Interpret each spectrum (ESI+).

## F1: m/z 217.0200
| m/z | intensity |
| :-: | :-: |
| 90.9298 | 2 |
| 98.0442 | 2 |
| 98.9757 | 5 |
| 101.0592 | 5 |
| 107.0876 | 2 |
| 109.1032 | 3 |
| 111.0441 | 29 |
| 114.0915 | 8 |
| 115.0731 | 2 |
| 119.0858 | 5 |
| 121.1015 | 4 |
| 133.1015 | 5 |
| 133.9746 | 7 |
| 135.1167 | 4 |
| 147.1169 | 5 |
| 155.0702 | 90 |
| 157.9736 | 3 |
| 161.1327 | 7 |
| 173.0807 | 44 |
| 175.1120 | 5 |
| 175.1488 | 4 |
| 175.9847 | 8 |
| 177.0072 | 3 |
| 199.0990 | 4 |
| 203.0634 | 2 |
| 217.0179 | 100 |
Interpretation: No formula scored well. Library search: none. RT = 31.1 min

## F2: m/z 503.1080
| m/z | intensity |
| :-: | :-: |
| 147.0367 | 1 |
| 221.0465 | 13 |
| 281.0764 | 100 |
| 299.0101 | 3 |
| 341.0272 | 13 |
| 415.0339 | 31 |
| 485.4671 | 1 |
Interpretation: Likely siloxane background ion. This scan alone may not settle the call. RT = 31.3 min

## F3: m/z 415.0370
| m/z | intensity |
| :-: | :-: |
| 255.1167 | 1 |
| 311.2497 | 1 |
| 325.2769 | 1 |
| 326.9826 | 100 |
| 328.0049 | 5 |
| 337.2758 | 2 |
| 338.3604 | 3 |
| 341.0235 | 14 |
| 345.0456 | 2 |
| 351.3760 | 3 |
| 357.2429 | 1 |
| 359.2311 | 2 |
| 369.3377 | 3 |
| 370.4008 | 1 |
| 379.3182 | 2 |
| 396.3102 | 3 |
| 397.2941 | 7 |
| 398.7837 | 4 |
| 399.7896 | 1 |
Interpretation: Likely inorganic or metal-containing ion. RT = 31.3 min

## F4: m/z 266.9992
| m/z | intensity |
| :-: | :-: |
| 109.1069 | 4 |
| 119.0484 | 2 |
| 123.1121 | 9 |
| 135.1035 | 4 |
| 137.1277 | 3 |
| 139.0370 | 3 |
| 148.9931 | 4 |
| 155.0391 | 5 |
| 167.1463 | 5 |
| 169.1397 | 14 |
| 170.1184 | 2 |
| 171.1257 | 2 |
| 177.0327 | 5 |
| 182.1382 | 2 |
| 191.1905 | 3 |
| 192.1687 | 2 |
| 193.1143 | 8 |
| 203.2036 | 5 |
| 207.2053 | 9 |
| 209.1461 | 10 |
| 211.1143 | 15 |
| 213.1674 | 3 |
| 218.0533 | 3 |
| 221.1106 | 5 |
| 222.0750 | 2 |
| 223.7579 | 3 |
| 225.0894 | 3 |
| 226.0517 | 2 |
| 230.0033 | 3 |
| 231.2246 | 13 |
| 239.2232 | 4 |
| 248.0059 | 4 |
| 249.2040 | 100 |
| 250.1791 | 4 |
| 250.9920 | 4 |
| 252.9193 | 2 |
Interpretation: Likely inorganic or metal-containing ion. This scan alone may not settle the call. RT = 31.4 min

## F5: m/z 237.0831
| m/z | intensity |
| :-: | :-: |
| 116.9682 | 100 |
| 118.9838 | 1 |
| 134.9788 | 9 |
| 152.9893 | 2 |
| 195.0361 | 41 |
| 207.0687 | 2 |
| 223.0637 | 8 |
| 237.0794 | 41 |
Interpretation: Reads as calcium adduct ion (CaC8H21O3S+). RT = 31.5 min

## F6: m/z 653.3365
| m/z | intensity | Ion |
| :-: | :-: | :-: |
| 91.0543 | 1 |  |
| 95.0859 | 2 |  |
| 100.1122 | 2 |  |
| 105.0702 | 2 |  |
| 117.0102 | 50 |  |
| 147.0207 | 11 | C5H8O3P+ |
| 147.0802 | 2 |  |
| 147.1172 | 3 |  |
| 159.0206 | 5 | C6H8O3P+ |
| 165.0313 | 5 | C5H10O4P+ |
| 181.0258 | 2 |  |
| 189.0312 | 19 | C7H10O4P+ |
| 211.0519 | 12 | C10H12O3P+ |
| 215.0830 | 4 | C10H16O3P+ |
| 223.0521 | 1 |  |
| 241.0626 | 18 | C11H14O4P+ |
| 245.0939 | 44 | C11H18O4P+ |
| 253.0621 | 2 |  |
| 255.0778 | 3 |  |
| 259.0135 | 9 | C6H13O7P2+ |
| 267.1147 | 4 | C14H20O3P+ |
| 279.1154 | 2 |  |
| 297.1255 | 7 | C15H22O4P+ |
| 301.1569 | 3 |  |
| 323.1773 | 23 | C18H28O3P+ |
| 335.0447 | 6 | C12H17O7P2+ |
| 353.1880 | 63 | C19H30O4P+ |
| 361.0971 | 15 | C15H23O6P2+ |
| 369.1829 | 7 | C19H30O5P+ |
| 383.1986 | 35 | C20H32O5P+ |
| 391.1073 | 55 | C16H25O7P2+ |
| 401.2092 | 18 |  |
| 417.1592 | 22 | C19H31O6P2+ |
| 447.1700 | 100 | C20H33O7P2+ |
| 597.2743 | 2 |  |
| 653.3367 | 43 | precursor |
Interpretation: Tentative composition C34H55O8P2+. RT = 31.5 min

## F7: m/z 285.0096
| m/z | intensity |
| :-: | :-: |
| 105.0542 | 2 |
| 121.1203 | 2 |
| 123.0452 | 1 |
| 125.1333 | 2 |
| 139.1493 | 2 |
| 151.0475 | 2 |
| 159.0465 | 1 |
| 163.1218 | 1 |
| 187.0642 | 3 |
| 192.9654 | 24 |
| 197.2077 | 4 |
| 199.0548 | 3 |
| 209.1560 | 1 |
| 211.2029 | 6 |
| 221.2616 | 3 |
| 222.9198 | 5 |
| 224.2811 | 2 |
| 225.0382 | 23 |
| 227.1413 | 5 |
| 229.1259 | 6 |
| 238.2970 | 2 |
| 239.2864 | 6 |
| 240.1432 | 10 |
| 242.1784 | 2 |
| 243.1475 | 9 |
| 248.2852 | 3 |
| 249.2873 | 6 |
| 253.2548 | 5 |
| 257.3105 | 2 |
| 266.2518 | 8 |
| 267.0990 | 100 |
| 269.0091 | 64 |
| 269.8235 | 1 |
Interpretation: Likely inorganic or metal-containing ion. This scan alone may not settle the call. RT = 31.6 min

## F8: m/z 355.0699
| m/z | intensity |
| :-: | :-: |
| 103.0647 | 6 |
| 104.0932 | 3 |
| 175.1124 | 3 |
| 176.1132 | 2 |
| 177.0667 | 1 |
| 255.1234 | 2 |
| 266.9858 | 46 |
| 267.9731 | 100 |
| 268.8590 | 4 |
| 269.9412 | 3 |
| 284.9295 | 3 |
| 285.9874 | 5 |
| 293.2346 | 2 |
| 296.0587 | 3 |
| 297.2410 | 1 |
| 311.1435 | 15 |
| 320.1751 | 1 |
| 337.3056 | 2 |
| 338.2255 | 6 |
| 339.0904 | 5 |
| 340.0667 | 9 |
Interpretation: Likely siloxane background ion. This scan alone may not settle the call. RT = 31.7 min

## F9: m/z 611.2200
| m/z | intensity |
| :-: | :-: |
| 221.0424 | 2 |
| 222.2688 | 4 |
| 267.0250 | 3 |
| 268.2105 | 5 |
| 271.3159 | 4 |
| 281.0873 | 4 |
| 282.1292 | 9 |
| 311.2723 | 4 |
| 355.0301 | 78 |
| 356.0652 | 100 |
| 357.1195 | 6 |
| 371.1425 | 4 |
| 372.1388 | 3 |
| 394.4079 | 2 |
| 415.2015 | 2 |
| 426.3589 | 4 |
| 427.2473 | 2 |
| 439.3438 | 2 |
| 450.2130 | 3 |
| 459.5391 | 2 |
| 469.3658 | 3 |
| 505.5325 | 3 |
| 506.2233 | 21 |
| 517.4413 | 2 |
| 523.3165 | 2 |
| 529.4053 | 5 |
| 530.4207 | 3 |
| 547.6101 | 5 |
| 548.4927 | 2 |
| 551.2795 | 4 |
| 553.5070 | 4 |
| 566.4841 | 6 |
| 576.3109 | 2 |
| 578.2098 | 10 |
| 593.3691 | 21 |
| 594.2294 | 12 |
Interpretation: Tentative formulas, best first: C29H36N2NaO11+ (53% of fragment height). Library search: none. RT = 31.8 min

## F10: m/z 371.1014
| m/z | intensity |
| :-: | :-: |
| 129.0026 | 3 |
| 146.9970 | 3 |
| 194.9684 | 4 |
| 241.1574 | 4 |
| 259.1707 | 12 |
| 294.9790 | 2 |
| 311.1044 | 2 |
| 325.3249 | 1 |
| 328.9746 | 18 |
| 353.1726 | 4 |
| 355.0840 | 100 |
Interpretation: Likely siloxane background ion. This scan alone may not settle the call. RT = 31.9 min

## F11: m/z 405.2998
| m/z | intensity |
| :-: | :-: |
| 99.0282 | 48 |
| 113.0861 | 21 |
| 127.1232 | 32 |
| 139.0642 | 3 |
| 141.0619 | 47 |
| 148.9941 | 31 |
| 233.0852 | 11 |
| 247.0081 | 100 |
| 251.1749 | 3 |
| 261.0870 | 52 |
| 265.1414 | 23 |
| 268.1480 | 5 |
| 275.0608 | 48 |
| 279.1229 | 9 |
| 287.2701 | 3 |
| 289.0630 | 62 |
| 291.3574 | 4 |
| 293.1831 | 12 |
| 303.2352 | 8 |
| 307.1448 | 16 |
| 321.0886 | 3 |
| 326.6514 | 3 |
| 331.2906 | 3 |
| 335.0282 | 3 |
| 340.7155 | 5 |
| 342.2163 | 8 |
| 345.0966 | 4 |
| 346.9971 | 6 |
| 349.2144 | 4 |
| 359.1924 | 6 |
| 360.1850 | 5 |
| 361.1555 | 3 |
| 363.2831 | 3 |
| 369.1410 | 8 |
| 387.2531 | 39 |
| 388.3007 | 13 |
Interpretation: Tentative composition C25H41O4+. This scan alone may not settle the call. Some main peaks are unassigned, so the spectrum may be mixed. RT = 32.2 min

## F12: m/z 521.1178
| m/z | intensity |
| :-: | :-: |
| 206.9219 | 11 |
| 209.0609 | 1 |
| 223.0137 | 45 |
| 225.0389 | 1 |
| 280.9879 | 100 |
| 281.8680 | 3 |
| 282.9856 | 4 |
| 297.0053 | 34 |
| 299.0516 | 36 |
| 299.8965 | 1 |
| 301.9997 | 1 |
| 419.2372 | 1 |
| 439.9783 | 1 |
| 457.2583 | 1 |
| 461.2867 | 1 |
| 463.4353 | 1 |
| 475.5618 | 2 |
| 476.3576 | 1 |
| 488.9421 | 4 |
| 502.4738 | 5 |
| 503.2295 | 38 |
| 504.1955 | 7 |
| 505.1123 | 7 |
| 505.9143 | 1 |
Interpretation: Likely siloxane background ion. This scan alone may not settle the call. RT = 32.4 min

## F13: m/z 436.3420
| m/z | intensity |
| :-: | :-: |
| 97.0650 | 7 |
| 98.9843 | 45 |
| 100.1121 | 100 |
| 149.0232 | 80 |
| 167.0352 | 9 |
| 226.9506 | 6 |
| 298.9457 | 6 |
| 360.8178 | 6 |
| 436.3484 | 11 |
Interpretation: Low-mass fragments fit 100.1121 C6H14N+, 97.0650 C6H9O+. No formula scored well. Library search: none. RT = 32.4 min

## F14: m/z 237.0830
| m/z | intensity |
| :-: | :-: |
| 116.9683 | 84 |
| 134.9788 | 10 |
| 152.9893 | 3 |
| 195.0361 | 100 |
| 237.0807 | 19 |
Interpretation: Reads as calcium adduct ion (CaC8H21O3S+). RT = 32.4 min

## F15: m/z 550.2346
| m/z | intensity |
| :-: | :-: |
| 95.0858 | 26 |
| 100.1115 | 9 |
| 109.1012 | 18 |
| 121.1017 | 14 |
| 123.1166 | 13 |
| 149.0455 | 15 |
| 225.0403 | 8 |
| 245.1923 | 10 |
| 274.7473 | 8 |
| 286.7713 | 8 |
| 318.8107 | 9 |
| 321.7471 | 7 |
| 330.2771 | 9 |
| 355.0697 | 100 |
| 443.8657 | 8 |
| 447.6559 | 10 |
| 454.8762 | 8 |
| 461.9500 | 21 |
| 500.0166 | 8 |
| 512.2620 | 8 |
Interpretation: Likely siloxane background ion. This scan alone may not settle the call. RT = 32.5 min

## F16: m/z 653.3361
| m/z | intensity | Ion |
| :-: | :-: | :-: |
| 95.0857 | 1 |  |
| 117.0101 | 49 |  |
| 147.0206 | 11 | C5H8O3P+ |
| 147.0802 | 2 |  |
| 147.1167 | 3 |  |
| 159.0205 | 4 | C6H8O3P+ |
| 165.0310 | 5 | C5H10O4P+ |
| 181.0261 | 1 |  |
| 185.1322 | 1 |  |
| 189.0310 | 19 | C7H10O4P+ |
| 211.0518 | 11 | C10H12O3P+ |
| 215.0829 | 4 |  |
| 223.0515 | 1 |  |
| 241.0624 | 20 | C11H14O4P+ |
| 241.1943 | 2 |  |
| 245.0936 | 41 | C11H18O4P+ |
| 253.0612 | 1 |  |
| 255.0782 | 2 |  |
| 259.0130 | 9 | C6H13O7P2+ |
| 267.1146 | 4 |  |
| 279.1141 | 1 |  |
| 297.1250 | 8 | C15H22O4P+ |
| 301.1560 | 3 |  |
| 305.0343 | 1 |  |
| 323.1770 | 22 | C18H28O3P+ |
| 335.0444 | 7 | C12H17O7P2+ |
| 353.1877 | 64 | C19H30O4P+ |
| 361.0965 | 14 | C15H23O6P2+ |
| 369.1825 | 6 | C19H30O5P+ |
| 383.1983 | 37 | C20H32O5P+ |
| 391.1069 | 56 | C16H25O7P2+ |
| 401.2087 | 18 |  |
| 417.1587 | 21 | C19H31O6P2+ |
| 447.1695 | 100 | C20H33O7P2+ |
| 597.2748 | 2 |  |
| 653.3361 | 45 | precursor |
Interpretation: Tentative composition C34H55O8P2+. RT = 32.7 min

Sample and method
Organism: Mus musculus
Instrument: LTQ Orbitrap Velos
Sample: material: lung; method: lipidomics LC-MS/MS positive mode, LTQ Orbitrap Velos; time: 4 days; treatment: mock infection (PBS)
Dataset: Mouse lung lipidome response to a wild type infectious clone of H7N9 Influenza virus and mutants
